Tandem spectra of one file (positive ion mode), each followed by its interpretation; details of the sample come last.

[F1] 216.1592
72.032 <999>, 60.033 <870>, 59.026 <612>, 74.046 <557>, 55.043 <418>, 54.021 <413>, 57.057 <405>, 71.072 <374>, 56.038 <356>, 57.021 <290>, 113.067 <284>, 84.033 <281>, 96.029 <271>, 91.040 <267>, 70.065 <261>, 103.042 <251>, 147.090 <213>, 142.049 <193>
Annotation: Tentative composition C11H22NO3+. Some main peaks are unassigned, so the spectrum may be mixed. Retention time: 0.6 min.

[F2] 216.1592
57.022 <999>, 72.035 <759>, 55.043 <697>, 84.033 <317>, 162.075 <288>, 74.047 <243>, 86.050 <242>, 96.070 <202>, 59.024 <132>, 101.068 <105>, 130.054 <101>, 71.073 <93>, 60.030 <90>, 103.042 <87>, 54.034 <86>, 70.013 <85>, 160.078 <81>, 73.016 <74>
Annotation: Tentative composition C11H22NO3+. Some main peaks are unassigned, so the spectrum may be mixed. Retention time: 0.7 min.

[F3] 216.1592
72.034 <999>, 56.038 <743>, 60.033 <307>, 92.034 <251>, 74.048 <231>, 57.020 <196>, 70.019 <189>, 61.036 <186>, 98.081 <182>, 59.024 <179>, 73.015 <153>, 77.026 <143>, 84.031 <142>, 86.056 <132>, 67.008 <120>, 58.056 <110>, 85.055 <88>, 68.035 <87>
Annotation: Tentative composition C11H22NO3+. Some main peaks are unassigned, so the spectrum may be mixed. Retention time: 0.7 min.

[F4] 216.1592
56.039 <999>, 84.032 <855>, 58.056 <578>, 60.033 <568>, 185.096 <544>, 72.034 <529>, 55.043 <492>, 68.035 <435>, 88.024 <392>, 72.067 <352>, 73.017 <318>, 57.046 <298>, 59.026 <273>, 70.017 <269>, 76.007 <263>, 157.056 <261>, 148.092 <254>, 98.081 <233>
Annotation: Tentative composition C11H22NO3+. Some main peaks are unassigned, so the spectrum may be mixed. Retention time: 0.7 min.

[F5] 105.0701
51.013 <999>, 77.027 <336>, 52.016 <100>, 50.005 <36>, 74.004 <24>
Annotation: Tentative composition C8H9+. Some main peaks are unassigned, so the spectrum may be mixed. Retention time: 0.7 min.

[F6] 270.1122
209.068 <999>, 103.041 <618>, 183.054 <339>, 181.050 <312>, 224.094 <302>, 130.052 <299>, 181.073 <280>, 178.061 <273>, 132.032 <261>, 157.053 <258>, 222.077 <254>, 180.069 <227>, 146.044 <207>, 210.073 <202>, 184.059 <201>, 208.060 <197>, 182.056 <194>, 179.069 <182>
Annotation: Tentative composition C16H16NO3+. This scan alone may not settle the call. Some main peaks are unassigned, so the spectrum may be mixed. Retention time: 0.7 min.

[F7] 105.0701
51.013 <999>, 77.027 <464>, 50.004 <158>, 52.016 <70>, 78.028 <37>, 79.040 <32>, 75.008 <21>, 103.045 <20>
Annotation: Tentative composition C8H9+. Some main peaks are unassigned, so the spectrum may be mixed. Retention time: 0.7 min.

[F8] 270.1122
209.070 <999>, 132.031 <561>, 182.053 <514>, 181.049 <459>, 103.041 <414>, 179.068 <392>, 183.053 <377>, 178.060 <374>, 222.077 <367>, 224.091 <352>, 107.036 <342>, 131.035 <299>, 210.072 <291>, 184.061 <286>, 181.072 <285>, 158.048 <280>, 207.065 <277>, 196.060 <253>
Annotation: Tentative composition C16H16NO3+. This scan alone may not settle the call. Some main peaks are unassigned, so the spectrum may be mixed. Retention time: 0.7 min.

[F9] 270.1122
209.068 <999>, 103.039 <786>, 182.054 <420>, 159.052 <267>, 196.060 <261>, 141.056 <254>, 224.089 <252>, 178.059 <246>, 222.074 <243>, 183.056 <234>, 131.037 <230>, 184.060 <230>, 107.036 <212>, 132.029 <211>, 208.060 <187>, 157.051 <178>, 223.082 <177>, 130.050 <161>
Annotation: Tentative composition C16H16NO3+. This scan alone may not settle the call. Some main peaks are unassigned, so the spectrum may be mixed. Retention time: 0.7 min.

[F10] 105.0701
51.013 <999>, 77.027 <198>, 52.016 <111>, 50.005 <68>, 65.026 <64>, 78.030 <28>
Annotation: Tentative composition C8H9+. Some main peaks are unassigned, so the spectrum may be mixed. Retention time: 0.7 min.

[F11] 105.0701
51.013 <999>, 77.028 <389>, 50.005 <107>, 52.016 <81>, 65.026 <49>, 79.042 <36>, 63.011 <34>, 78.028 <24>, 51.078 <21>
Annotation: Tentative composition C8H9+. Some main peaks are unassigned, so the spectrum may be mixed. Retention time: 0.7 min.

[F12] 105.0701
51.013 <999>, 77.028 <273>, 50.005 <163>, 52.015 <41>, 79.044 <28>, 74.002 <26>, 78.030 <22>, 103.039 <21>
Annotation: Tentative composition C8H9+. Some main peaks are unassigned, so the spectrum may be mixed. Retention time: 0.7 min.

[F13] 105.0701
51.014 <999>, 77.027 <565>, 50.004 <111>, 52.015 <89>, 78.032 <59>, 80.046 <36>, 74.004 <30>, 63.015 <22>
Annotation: Tentative composition C8H9+. Some main peaks are unassigned, so the spectrum may be mixed. Retention time: 0.7 min.

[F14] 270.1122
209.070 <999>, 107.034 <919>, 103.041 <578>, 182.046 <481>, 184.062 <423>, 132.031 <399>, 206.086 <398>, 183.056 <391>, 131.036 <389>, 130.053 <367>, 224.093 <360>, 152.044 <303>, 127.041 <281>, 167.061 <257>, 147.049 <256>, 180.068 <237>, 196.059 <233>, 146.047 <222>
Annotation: Tentative composition C16H16NO3+. This scan alone may not settle the call. Some main peaks are unassigned, so the spectrum may be mixed. Retention time: 0.7 min.

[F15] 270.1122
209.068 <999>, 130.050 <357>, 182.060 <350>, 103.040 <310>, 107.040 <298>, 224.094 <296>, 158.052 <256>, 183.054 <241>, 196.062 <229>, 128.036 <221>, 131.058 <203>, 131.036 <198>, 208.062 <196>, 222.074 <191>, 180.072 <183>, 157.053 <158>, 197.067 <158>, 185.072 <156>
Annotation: Tentative composition C16H16NO3+. This scan alone may not settle the call. Some main peaks are unassigned, so the spectrum may be mixed. Retention time: 0.7 min.

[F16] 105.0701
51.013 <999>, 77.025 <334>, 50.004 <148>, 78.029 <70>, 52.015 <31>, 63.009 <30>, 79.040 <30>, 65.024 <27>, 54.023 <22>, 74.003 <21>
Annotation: Tentative composition C8H9+. Some main peaks are unassigned, so the spectrum may be mixed. Retention time: 0.7 min.

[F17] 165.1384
94.052 <999>, 132.068 <440>, 65.027 <420>, 79.043 <280>, 80.036 <222>, 106.054 <221>, 81.056 <208>, 77.027 <198>, 55.043 <174>, 122.083 <174>, 59.063 <164>, 121.070 <159>, 131.069 <158>, 91.042 <151>, 81.045 <147> "C4H5N2+ (loss of C6H12)", 130.058 <147>, 78.030 <135>, 148.097 <132>
Annotation: Tentative composition C10H17N2+. This scan alone may not settle the call. Retention time: 0.7 min.

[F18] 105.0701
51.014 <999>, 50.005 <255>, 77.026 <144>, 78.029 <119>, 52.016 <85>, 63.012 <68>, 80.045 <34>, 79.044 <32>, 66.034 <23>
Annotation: Tentative composition C8H9+. Some main peaks are unassigned, so the spectrum may be mixed. Retention time: 0.7 min.

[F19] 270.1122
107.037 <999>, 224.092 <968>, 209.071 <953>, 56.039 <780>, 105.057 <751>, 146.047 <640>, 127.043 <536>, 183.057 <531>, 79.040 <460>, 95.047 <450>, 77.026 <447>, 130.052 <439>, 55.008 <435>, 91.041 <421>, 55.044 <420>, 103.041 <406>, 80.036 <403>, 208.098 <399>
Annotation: Tentative composition C16H16NO3+. This scan alone may not settle the call. Some main peaks are unassigned, so the spectrum may be mixed. Retention time: 0.7 min.

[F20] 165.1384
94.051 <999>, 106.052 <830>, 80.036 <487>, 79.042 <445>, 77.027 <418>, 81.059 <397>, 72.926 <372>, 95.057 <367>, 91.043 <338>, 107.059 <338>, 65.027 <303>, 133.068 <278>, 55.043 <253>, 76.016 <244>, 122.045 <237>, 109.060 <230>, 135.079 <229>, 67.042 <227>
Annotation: Tentative composition C10H17N2+. This scan alone may not settle the call. Retention time: 0.8 min.

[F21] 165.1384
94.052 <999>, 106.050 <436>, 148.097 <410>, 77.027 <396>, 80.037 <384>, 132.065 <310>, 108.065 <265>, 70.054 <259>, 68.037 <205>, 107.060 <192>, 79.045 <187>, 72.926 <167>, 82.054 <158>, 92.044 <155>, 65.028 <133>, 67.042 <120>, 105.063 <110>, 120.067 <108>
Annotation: Tentative composition C10H17N2+. This scan alone may not settle the call. Some main peaks are unassigned, so the spectrum may be mixed. Retention time: 0.8 min.

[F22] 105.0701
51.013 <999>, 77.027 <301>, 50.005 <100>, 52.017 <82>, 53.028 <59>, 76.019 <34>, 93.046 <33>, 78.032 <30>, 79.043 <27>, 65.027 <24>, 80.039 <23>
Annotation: Tentative composition C8H9+. Some main peaks are unassigned, so the spectrum may be mixed. Retention time: 0.8 min.

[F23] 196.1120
141.056 <999>, 168.065 <496>, 127.041 <422>, 115.040 <410>, 167.058 <354>, 128.048 <292> "C9H6N+ (loss of C5H8)", 194.083 <222>, 91.041 <181>, 151.039 <168>, 169.074 <106>, 180.065 <104>, 154.052 <96>, 142.058 <70>, 170.084 <66>, 129.056 <61>, 155.061 <61>, 152.032 <58>, 117.046 <43>
Annotation: Likely formula C14H13N ([M+H]+, ion C14H14N+). This scan alone may not settle the call. Retention time: 0.8 min.

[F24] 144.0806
115.041 <999>, 90.034 <688> "C6H4N+ (loss of C4H6)", 117.046 <662>, 89.027 <580>, 65.029 <542>, 91.043 <520>, 77.027 <452>, 116.045 <370>, 51.012 <191>, 63.012 <161>, 128.052 <155>, 75.010 <143>, 129.043 <135>, 127.039 <132>, 118.046 <115>, 142.053 <113>, 92.047 <110>, 102.032 <98> "C7H4N+ (loss of C3H6)"
Annotation: Ion formula C10H10N+; adduct and structure open. Class: Indoles and derivatives. This scan alone may not settle the call. Retention time: 0.8 min.

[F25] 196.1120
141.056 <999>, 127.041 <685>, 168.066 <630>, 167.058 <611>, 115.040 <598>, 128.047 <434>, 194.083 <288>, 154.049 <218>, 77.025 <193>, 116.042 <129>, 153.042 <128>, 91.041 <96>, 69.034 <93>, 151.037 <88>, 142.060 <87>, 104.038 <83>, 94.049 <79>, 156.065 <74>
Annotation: Likely formula C14H13N ([M+H]+, ion C14H14N+). This scan alone may not settle the call. Retention time: 0.8 min.

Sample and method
Source given for the study: Marine sponges, algae and tunicates
Study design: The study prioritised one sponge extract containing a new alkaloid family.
Method: UPLC-QTOF MS/MS, Agilent 6545
Extract: n-BuOH partition of EtOH extract
Material: marine sponge n-BuOH extract
Data set: Marine Specimens Lab
